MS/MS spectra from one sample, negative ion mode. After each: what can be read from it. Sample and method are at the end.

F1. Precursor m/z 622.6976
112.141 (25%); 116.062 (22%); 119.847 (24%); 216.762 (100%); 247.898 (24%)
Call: Likely inorganic or metal-containing ion. Estimated probability 0.65.

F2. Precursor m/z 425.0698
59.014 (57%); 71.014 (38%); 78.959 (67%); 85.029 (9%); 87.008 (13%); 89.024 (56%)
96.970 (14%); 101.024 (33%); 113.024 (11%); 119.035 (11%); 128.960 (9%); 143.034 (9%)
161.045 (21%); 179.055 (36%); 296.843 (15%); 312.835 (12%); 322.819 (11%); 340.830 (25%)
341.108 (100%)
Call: Small ions: 161.045 C6H9O5-, 119.035 C4H7O4-, 113.024 C5H5O3-, 101.024 C4H5O3-, 89.024 C3H5O3-, 87.008 C3H3O3-, 85.029 C4H5O2-, 71.014 C3H3O2-, 59.014 C2H3O2-.

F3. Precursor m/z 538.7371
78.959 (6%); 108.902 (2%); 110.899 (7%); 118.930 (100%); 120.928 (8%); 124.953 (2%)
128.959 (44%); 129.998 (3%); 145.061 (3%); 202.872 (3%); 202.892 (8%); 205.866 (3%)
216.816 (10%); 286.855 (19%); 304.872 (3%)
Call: Likely inorganic or metal-containing ion. Estimated probability 0.80.

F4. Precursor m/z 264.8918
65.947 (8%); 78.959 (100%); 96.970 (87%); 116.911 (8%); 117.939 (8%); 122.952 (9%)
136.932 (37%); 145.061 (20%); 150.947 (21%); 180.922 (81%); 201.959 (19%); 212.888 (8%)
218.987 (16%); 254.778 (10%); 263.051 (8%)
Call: Likely inorganic or metal-containing ion. Estimated probability 0.65.

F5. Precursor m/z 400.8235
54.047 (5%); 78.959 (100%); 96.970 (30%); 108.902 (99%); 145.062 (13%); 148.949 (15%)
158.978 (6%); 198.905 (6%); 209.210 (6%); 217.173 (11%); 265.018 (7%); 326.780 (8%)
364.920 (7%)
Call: Likely inorganic or metal-containing ion. Estimated probability 0.65.

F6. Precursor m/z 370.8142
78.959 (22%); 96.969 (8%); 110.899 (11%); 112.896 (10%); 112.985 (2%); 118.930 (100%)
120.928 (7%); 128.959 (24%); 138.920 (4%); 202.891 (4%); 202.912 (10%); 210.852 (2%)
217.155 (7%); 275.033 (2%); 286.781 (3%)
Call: Likely inorganic or metal-containing ion. Estimated probability 0.80.

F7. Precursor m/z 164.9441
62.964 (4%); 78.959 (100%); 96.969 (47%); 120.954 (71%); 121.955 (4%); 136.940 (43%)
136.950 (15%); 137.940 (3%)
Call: Likely inorganic or metal-containing ion. Estimated probability 0.80.

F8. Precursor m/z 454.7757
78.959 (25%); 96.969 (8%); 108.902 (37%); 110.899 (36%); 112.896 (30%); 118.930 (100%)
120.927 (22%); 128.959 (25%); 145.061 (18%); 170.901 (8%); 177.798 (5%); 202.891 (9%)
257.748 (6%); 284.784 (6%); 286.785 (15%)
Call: Likely inorganic or metal-containing ion. Estimated probability 0.80.

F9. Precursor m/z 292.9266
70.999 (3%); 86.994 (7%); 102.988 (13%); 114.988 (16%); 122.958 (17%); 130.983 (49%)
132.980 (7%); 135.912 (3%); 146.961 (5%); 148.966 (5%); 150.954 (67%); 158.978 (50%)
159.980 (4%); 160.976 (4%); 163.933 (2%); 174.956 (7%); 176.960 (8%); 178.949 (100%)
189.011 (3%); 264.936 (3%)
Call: Likely inorganic or metal-containing ion. Estimated probability 0.80.

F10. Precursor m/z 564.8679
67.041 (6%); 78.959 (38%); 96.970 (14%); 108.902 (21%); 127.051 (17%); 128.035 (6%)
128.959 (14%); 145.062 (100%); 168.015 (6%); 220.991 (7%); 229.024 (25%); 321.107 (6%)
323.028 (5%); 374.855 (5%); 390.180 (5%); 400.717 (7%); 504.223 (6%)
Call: Small ions: 145.062 C5H9N2O3-, 128.035 C5H6NO3-, 127.051 C5H7N2O2-.

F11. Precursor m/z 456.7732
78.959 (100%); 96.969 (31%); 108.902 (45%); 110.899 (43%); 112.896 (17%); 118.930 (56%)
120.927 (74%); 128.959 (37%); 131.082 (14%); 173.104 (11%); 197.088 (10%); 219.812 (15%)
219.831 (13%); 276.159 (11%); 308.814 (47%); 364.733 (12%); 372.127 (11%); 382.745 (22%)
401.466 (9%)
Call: Likely inorganic or metal-containing ion. Estimated probability 0.65.

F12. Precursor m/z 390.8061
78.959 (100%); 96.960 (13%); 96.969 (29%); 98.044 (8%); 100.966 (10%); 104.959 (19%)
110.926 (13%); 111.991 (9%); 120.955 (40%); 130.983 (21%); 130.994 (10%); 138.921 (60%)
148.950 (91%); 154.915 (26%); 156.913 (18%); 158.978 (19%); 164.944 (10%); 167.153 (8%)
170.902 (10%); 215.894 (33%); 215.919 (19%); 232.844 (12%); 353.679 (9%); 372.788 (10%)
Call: Likely inorganic or metal-containing ion. Estimated probability 0.65.

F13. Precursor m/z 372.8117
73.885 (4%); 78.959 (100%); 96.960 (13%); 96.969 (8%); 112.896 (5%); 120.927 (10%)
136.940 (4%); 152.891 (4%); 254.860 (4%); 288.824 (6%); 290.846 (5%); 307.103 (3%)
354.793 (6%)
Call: Likely inorganic or metal-containing ion. Estimated probability 0.65.

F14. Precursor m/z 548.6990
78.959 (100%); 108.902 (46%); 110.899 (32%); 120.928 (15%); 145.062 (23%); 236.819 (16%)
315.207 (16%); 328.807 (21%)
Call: Likely inorganic or metal-containing ion. Estimated probability 0.65.

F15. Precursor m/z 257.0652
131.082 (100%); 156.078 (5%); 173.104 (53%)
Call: Small ions: 173.104 C6H13N4O2-.

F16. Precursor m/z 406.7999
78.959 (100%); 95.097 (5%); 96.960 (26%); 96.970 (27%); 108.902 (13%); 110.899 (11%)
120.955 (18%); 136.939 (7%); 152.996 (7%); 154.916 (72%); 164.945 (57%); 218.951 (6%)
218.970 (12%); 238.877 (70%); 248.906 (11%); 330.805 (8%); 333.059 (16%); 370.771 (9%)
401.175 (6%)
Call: Likely inorganic or metal-containing ion. Estimated probability 0.65.
